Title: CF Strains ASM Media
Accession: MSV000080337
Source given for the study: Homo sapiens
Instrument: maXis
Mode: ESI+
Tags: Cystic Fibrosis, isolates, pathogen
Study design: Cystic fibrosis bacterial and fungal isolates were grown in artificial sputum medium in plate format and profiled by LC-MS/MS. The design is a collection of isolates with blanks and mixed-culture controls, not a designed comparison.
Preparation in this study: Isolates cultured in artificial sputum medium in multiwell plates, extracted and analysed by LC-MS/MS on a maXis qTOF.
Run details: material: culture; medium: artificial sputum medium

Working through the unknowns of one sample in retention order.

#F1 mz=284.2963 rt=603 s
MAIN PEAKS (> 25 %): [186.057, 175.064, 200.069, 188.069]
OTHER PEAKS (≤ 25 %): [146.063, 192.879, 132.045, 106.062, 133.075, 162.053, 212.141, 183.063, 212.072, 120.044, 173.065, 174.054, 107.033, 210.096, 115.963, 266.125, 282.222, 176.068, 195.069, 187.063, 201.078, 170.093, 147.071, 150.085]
Best ion formula, uncertain: C18H38NO+. This scan alone may not settle the call. Some main peaks are unassigned, so the spectrum may be mixed.

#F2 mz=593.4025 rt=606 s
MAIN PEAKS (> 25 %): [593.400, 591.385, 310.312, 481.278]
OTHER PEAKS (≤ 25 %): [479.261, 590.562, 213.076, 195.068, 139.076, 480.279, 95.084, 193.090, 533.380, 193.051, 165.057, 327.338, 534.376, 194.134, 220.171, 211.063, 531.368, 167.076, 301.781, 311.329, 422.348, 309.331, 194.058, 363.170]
Ion formula C32H58NaO8+; adduct and structure open. This scan alone may not settle the call.

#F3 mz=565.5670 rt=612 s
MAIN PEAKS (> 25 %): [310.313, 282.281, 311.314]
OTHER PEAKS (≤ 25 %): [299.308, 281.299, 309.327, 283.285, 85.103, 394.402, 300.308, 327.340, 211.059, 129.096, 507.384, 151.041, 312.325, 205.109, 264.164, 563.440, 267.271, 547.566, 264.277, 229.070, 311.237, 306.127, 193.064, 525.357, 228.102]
Best ion formula, uncertain: C36H73N2O2+.
Ranked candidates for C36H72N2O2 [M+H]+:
  0.29 N-[2-(hexadecanoylamino)ethyl]octadecanamide, CCCCCCCCCCCCCCCCCC(=O)NCCNC(=O)CCCCCCCCCCCCCCC
  0.07 N-[4-(hexadecanoylamino)butyl]hexadecanamide, CCCCCCCCCCCCCCCC(=O)NCCCCNC(=O)CCCCCCCCCCCCCCC
  0.64 not listed
Peak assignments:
  282.281: C18H36NO+
  299.308: C18H39N2O+
  309.327: C20H41N2+
  310.313: C20H40NO+
  312.325: C20H42NO+
  394.402: C26H52NO+

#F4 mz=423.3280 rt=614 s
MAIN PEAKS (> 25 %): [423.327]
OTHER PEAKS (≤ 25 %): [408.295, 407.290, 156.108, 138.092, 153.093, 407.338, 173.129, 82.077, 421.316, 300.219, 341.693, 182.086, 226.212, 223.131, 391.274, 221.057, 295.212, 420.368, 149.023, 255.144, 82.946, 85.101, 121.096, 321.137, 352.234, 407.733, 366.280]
Small ions: 138.092 C8H12NO+, 85.101 C6H13+. Formula: undetermined. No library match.

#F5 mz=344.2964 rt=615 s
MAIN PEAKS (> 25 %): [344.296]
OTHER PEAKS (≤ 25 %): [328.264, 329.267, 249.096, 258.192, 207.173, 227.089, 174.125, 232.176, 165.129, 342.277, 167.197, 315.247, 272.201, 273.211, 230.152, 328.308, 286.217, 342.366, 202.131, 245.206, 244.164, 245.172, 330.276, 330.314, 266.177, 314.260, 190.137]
Best ion formula, uncertain: C23H38NO+. This scan alone may not settle the call.

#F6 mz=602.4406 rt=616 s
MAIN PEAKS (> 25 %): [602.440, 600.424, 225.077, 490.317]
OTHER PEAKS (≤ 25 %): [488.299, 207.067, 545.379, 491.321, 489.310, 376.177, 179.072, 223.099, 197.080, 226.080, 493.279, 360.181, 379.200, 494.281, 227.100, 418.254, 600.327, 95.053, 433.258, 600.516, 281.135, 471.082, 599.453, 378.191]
Tentative formulas, best first: C36H60NO6+ (77% of fragment height). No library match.

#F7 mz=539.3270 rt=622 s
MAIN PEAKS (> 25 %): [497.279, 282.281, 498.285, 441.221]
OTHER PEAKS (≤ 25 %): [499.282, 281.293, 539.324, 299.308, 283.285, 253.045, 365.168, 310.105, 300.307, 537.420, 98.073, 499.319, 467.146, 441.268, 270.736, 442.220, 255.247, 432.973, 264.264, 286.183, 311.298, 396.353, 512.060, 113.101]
Best ion formula, uncertain: C31H49NaO4P+. This ion alone may not settle the call.

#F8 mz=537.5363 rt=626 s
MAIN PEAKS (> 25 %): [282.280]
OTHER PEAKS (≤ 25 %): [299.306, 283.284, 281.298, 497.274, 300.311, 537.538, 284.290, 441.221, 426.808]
Tentatively N-[2-(hexadecanoylamino)ethyl]hexadecanamide, CCCCCCCCCCCCCCCC(=O)NCCNC(=O)CCCCCCCCCCCCCCC or a related isomer (C34H68N2O2, [M+H]+). This scan alone may not settle the call.
Ranked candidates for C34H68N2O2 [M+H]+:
  0.56 N-[2-(hexadecanoylamino)ethyl]hexadecanamide, CCCCCCCCCCCCCCCC(=O)NCCNC(=O)CCCCCCCCCCCCCCC
  0.03 2-hexyl-N-[2-(2-hexyldecanoylamino)ethyl]decanamide, CCCCCCCCC(CCCCCC)C(=O)NCCNC(=O)C(CCCCCC)CCCCCCCC
  0.41 not listed
Peak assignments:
  282.280: C18H36NO+
  299.306: C18H39N2O+
  537.538: C34H69N2O2+ (precursor)

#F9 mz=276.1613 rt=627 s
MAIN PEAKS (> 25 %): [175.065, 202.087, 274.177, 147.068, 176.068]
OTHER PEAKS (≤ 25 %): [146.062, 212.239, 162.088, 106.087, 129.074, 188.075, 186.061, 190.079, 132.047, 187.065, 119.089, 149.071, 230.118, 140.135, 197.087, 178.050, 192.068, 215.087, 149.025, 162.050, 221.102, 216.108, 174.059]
Ion formula C16H22NO3+; adduct and structure open. This scan alone may not settle the call. Some main peaks are unassigned, so the spectrum may be mixed.

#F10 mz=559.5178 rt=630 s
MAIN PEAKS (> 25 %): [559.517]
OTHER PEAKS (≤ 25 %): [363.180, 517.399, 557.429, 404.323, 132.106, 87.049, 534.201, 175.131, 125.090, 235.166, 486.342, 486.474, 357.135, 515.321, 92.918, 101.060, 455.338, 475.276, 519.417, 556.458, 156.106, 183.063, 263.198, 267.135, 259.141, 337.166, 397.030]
Best ion formula, uncertain: C34H68N2NaO2+. This ion alone may not settle the call.

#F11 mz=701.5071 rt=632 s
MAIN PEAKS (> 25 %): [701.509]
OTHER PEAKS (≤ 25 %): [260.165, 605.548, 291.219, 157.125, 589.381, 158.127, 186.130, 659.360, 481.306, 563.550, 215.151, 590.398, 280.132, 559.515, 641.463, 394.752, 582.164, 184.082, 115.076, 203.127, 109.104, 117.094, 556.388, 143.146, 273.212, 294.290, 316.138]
Best ion formula, uncertain: C39H74O8P+. This ion alone may not settle the call.

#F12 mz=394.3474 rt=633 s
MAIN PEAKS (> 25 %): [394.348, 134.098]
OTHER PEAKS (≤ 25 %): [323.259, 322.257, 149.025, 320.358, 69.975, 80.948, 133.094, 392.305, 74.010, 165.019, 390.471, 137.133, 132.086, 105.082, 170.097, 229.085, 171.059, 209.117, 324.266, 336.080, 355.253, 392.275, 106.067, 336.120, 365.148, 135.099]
C28H44N+; most likely C28H43N as [M+H]+. No structure assigned.

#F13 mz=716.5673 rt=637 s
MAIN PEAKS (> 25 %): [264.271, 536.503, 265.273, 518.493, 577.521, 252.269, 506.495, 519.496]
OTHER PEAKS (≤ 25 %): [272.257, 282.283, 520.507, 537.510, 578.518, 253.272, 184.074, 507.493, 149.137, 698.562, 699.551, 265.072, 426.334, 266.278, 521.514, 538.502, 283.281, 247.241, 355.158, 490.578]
Ion formula C40H78NO9+; adduct and structure open. Likely class: Sphingolipids.
Peak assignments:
  184.074: C12H10NO+
  247.241: C18H31+
  252.269: C17H34N+
  265.072: C13H13O6+
  272.257: C16H34NO2+
  506.495: C33H64NO2+
  507.493: C37H63+
  518.493: C34H64NO2+
  519.496: C38H63+
  520.507: C34H66NO2+
  536.503: C34H66NO3+
  538.502: C37H64NO+
  577.521: C37H69O4+
  578.518: C36H68NO4+
  698.562: C40H76NO8+ loss of H2O

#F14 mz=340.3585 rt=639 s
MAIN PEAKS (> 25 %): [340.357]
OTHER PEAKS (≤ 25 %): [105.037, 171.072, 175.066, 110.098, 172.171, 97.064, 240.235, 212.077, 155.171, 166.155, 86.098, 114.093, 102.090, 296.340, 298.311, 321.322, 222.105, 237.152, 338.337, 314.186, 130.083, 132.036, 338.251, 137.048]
Best ion formula, uncertain: C22H46NO+. This scan alone may not settle the call.

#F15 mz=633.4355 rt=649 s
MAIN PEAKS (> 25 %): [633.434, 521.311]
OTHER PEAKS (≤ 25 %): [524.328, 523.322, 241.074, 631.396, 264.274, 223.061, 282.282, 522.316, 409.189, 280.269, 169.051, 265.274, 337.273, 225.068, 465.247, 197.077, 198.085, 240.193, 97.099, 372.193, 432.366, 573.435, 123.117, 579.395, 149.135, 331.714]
Small ions: 123.117 C9H15+. Formula: undetermined. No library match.
